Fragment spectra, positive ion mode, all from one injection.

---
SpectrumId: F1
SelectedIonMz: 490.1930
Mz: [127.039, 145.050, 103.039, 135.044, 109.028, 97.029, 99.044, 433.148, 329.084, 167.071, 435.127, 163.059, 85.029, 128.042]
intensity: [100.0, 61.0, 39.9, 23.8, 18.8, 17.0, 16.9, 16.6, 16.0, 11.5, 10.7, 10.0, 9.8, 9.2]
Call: Likely formula C21H28O12 ([M+NH4]+, ion C21H32NO12+). Confidence 0.78. Eluted at 4.2 min.
Annotated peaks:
  85.029 C4H5O2+
  97.029 C5H5O2+
  99.044 C5H7O2+
  103.039 C4H7O3+
  109.028 C6H5O2+
  127.039 C6H7O3+
  135.044 C8H7O2+
  145.050 C6H9O4+
  167.071 C9H11O3+

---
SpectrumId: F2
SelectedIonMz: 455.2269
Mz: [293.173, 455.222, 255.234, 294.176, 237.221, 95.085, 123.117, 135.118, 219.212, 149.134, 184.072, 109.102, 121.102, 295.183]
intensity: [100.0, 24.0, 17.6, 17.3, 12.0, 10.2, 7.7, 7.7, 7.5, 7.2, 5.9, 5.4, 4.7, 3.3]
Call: Likely formula C21H36O9 ([M+Na]+, ion C21H36NaO9+). Confidence 0.87. Eluted at 4.4 min.
Annotated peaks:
  95.085 C7H11+
  109.102 C8H13+
  121.102 C9H13+
  123.117 C9H15+
  237.221 C16H29O+
  293.173 C15H26NaO4+ loss of C6H10O5
  455.222 C21H36NaO9+ precursor
Possible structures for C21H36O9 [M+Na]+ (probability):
  Glucosyl (2E,6E,10x)-10,11-dihydroxy-2,6-farnesadienoate, CC(=CC(=O)OC1OC(CO)C(O)C(O)C1O)CCC=C(C)CCC(O)C(C)(C)O: 15%
  other: 85%

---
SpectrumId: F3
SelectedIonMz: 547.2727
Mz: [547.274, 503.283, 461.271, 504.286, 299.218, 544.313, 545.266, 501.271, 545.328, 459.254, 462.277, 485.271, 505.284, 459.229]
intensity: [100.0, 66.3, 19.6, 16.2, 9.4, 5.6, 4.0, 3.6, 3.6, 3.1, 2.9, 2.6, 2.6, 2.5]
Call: Mass differences fit CO2 to 503.283, C3H2O3 to 461.271. No formula scored well. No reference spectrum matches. Eluted at 4.5 min.

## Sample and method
Source given for the study: food metagenome
Mass spectrometer: maXis
Sample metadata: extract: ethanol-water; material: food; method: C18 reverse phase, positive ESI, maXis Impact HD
Dataset: GFOP - Food - Plate1-26;28
Accession: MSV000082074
